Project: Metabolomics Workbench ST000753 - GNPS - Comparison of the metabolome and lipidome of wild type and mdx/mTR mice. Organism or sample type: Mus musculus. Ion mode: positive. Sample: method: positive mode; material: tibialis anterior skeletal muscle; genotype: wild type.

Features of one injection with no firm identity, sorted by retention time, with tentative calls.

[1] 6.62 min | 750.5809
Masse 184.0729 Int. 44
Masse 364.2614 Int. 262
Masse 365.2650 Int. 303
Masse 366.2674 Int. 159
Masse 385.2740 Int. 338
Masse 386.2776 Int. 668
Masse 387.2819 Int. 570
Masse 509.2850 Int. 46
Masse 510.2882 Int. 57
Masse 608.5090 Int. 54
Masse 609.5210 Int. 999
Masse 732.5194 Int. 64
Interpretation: Tentative composition C44H81NO6P+. This ion alone may not settle the call. (p = 0.56).
Peaks:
- m/z 184.0729 C5H15NO4P+
- m/z 385.2740 C25H37O3+

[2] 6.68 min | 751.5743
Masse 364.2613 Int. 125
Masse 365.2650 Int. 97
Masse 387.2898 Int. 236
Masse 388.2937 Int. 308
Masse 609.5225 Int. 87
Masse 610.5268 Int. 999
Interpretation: Candidate ion formulas, none certain: C43H80N2O6P+ (score 0.17, explains 96%). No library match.

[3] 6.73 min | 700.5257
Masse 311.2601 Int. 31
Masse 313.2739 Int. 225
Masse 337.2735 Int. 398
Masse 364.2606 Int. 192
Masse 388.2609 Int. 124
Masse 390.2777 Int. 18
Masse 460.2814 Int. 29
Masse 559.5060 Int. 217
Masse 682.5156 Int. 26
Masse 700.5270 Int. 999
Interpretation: Tentatively the lipid PE O-34:3 (C39H74NO7P, [M+H]+). (p = 0.56).
Peaks:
- m/z 313.2739 C19H37O3+
- m/z 337.2735 C21H37O3+
- m/z 364.2606 C18H39NO4P+
- m/z 388.2609 C20H39NO4P+
- m/z 390.2777 C20H41NO4P+
- m/z 460.2814 C23H43NO6P+
- m/z 559.5060 C37H67O3+
- m/z 682.5156 C39H73NO6P+
- m/z 700.5270 precursor

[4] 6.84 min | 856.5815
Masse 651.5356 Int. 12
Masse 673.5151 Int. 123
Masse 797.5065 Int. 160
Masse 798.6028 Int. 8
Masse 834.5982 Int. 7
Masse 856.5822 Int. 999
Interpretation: C48H84NNaO8P+; most likely C48H84NO8P as [M+Na]+. No structure assigned. (p = 0.88).
Peaks:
- m/z 651.5356 C43H71O4+
- m/z 797.5065 C45H75NaO8P+
- m/z 856.5822 precursor

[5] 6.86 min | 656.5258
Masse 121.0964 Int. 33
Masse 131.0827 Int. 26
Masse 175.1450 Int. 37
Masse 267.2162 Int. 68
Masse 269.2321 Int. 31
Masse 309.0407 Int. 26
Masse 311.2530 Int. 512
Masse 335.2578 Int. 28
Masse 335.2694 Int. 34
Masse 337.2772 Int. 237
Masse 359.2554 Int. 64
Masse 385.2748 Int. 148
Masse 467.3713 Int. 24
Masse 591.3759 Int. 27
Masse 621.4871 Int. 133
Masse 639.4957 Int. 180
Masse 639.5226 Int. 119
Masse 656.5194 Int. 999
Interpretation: The ion is C41H70NO5+. Likely class: Glycerolipids. (p = 1.00).
Peaks:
- m/z 335.2578 C21H35O3+
- m/z 337.2772 C24H35N+•
- m/z 359.2554 C23H35O3+
- m/z 385.2748 C25H37O3+
- m/z 467.3713 C28H51O5+
- m/z 621.4871 C41H65O4+
- m/z 639.4957 C41H67O5+
- m/z 639.5226 C41H69NO4+•
- m/z 656.5194 precursor

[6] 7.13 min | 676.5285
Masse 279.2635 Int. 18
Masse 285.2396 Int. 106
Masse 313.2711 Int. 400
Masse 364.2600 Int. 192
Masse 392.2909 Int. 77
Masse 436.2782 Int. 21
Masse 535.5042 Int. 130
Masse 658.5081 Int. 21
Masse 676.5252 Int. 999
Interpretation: The ion is C37H75NO7P+. A better scan would help confirm this.

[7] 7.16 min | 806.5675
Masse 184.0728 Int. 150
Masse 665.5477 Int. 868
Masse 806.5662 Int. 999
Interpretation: The ion is C46H81NO8P+.

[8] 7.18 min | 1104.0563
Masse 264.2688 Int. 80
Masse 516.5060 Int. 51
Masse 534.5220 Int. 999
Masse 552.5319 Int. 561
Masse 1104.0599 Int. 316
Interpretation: Tentative composition C70H139N2O6+. Much of the strong signal is not assigned to this ion.

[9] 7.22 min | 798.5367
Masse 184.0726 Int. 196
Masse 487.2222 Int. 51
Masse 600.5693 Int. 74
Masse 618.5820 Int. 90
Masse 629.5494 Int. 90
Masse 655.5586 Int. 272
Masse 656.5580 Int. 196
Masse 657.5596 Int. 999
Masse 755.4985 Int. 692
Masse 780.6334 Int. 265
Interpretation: Likely the lipid PE O-40:7 (C45H78NO7P, [M+Na]+). This ion alone may not settle the call. (p = 0.89).
Peaks:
- m/z 487.2222 C25H37NaO6P+
- m/z 618.5820 C40H76NO3+
- m/z 755.4985 C43H73NaO7P+

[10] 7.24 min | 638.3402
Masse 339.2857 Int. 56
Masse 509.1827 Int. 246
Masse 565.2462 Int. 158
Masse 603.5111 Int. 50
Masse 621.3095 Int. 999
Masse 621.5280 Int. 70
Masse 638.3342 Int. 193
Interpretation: Tentative composition C33H54NO7P2+. (p = 0.59).
Possible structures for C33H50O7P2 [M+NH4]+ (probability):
- CC(C)(C)c1ccc(OP2OCC3(CO2)COP(=O)(Oc2ccc(C(C)(C)C)cc2C(C)(C)C)OC3)c(C(C)(C)C)c1 (0.39)
- something else (0.61)
Peaks:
- m/z 509.1827 C25H35O7P2+
- m/z 565.2462 C29H43O7P2+
- m/z 621.3095 C33H51O7P2+
- m/z 638.3342 precursor

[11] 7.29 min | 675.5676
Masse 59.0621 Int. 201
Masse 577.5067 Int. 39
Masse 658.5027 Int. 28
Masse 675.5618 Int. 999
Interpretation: Tentative composition C41H75N2O5+. This ion alone may not settle the call.

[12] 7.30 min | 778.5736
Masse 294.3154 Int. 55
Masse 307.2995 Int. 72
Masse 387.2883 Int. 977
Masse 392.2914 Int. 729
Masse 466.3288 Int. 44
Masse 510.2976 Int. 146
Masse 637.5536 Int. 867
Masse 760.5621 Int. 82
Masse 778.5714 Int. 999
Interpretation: Tentatively the lipid PE O-40:6 (C45H80NO7P, [M+H]+). (p = 0.55).
Peaks:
- m/z 294.3154 C20H40N+
- m/z 307.2995 C21H39O+
- m/z 387.2883 C25H39O3+
- m/z 392.2914 C20H43NO4P+
- m/z 466.3288 C23H49NO6P+
- m/z 510.2976 C27H45NO6P+
- m/z 637.5536 C43H73O3+
- m/z 760.5621 C45H79NO6P+
- m/z 778.5714 precursor

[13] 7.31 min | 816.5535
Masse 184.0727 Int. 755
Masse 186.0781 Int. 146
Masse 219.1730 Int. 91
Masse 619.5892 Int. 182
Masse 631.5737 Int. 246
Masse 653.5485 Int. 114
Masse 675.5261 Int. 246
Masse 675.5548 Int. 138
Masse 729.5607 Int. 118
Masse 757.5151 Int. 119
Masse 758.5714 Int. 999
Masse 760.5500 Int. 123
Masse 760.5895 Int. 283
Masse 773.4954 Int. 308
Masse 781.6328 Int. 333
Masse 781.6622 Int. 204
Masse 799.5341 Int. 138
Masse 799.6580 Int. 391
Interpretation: Tentative composition C47H79NO8P+.

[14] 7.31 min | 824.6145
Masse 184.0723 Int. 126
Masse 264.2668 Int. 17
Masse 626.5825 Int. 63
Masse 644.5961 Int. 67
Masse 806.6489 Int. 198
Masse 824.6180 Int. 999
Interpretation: Tentative composition C47H87NO8P+. (p = 0.82).
Peaks:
- m/z 184.0723 C5H15NO4P+
- m/z 264.2668 C18H34N+
- m/z 644.5961 C42H78NO3+
- m/z 824.6180 precursor

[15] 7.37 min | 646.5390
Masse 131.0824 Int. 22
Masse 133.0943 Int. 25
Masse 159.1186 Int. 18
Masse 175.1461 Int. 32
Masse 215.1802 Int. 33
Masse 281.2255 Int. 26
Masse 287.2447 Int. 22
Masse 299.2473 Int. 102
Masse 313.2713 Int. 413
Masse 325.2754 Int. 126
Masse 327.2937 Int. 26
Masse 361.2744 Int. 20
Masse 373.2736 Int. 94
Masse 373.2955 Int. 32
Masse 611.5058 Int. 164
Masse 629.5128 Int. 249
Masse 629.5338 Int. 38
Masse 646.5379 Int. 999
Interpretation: Tentative composition C40H72NO5+. (p = 0.79).
Peaks:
- m/z 215.1802 C16H23+
- m/z 281.2255 C21H29+
- m/z 313.2713 C19H37O3+
- m/z 325.2754 C23H35N+•
- m/z 361.2744 C23H37O3+
- m/z 373.2736 C24H37O3+
- m/z 373.2955 C21H41O5+
- m/z 611.5058 C40H67O4+
- m/z 629.5128 C40H69O5+
- m/z 646.5379 precursor

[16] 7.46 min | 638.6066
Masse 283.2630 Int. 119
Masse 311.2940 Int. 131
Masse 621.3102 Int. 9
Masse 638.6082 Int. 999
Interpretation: Tentative composition C40H80NO4+. (p = 0.62).
Peaks:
- m/z 283.2630 C18H35O2+
- m/z 311.2940 C20H39O2+
- m/z 638.6082 precursor

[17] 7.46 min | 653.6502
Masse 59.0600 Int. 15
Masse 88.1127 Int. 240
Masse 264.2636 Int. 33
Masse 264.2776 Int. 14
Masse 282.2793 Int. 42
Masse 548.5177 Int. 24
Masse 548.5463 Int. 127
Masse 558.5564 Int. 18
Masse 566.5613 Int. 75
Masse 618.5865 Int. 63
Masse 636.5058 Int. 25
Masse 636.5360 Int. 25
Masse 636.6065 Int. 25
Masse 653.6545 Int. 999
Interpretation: Likely inorganic or metal-containing ion. (p = 0.65)

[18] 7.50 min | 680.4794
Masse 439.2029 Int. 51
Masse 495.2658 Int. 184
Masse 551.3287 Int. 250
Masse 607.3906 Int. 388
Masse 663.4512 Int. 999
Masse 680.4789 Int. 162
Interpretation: [M+NH4]+ of C42H63O4P, probably Tris(2,4-di-tert-butylphenyl)phosphate, CC(C)(C)c1ccc(OP(=O)(Oc2ccc(C(C)(C)C)cc2C(C)(C)C)Oc2ccc(C(C)(C)C)cc2C(C)(C)C)c(C(C)(C)C)c1. (p = 0.73).
Possible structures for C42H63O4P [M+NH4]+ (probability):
- Tris(2,4-di-tert-butylphenyl)phosphate, CC(C)(C)c1ccc(OP(=O)(Oc2ccc(C(C)(C)C)cc2C(C)(C)C)Oc2ccc(C(C)(C)C)cc2C(C)(C)C)c(C(C)(C)C)c1 (0.73)
- tris(3,5-ditert-butylphenyl) phosphate, CC(C)(C)c1cc(OP(=O)(Oc2cc(C(C)(C)C)cc(C(C)(C)C)c2)Oc2cc(C(C)(C)C)cc(C(C)(C)C)c2)cc(C(C)(C)C)c1 (0.04)
- something else (0.23)
Peaks:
- m/z 439.2029 C26H32O4P+
- m/z 495.2658 C30H40O4P+
- m/z 551.3287 C34H48O4P+
- m/z 607.3906 C38H56O4P+
- m/z 663.4512 C42H64O4P+
- m/z 680.4789 precursor

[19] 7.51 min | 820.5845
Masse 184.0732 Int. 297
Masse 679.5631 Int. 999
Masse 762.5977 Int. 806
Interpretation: Tentative composition C47H83NO8P+.

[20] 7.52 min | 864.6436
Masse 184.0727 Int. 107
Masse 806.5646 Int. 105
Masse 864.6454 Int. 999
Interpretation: Tentative composition C50H91NO8P+. (p = 0.62).
Peaks:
- m/z 184.0727 C5H15NO4P+
- m/z 806.5646 C46H81NO8P+
- m/z 864.6454 precursor

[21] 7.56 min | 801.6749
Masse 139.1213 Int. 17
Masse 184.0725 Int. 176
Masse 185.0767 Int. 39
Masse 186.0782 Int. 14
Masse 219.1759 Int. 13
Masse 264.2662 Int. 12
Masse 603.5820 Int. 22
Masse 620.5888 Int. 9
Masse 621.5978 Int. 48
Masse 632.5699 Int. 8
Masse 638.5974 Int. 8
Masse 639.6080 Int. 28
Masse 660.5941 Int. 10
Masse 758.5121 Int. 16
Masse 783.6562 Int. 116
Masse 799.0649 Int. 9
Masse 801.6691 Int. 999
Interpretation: Likely the lipid SM 41:2;O2 (C46H91N2O6P, [M+H]+). What was isolated is the M+2 isotope of that ion. (p = 0.85)

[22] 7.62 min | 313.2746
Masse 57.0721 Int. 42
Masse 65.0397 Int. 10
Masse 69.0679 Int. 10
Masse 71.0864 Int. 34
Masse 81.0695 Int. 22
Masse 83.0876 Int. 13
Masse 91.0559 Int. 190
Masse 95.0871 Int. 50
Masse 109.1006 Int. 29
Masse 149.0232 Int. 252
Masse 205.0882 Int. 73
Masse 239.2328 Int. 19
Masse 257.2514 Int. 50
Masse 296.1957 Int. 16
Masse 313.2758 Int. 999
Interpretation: Fragments with one fitting formula: 109.1006 C8H13+, 81.0695 C6H9+. No formula scored well. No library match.

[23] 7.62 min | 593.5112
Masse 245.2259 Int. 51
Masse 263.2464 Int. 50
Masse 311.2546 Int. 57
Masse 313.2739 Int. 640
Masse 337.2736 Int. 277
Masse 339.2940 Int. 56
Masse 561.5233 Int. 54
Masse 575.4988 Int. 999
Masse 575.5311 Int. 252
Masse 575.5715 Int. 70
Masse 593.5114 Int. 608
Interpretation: Mass differences fit H2O to 575.4988. Candidate ion formulas, none certain: C35H70NaO5+ (score 0.11, explains 48%). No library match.

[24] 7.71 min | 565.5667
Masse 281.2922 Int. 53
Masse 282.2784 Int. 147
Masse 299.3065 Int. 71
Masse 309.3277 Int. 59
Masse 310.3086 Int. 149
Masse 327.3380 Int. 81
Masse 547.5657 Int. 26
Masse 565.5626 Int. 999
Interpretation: Likely N-[2-(hexadecanoylamino)ethyl]octadecanamide, CCCCCCCCCCCCCCCCCC(=O)NCCNC(=O)CCCCCCCCCCCCCCC or a close isomer (C36H72N2O2, [M+H]+). Likely class: Fatty Acyls. (p = 0.73).
Possible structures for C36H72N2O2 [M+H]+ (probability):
- N-[2-(hexadecanoylamino)ethyl]octadecanamide, CCCCCCCCCCCCCCCCCC(=O)NCCNC(=O)CCCCCCCCCCCCCCC (0.73)
- something else (0.27)
Peaks:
- m/z 282.2784 C18H36NO+
- m/z 299.3065 C18H39N2O+
- m/z 309.3277 C20H41N2+
- m/z 310.3086 C20H40NO+
- m/z 327.3380 C20H43N2O+
- m/z 565.5626 precursor

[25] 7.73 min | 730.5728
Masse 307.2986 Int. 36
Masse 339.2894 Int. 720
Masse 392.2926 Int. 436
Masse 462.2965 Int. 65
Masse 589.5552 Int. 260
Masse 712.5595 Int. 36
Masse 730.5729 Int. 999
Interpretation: Tentatively the lipid PE O-36:2 (C41H80NO7P, [M+H]+). (p = 0.55).
Peaks:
- m/z 307.2986 C21H39O+
- m/z 339.2894 C21H39O3+
- m/z 462.2965 C23H45NO6P+
- m/z 589.5552 C39H73O3+
- m/z 712.5595 C41H79NO6P+
- m/z 730.5729 precursor
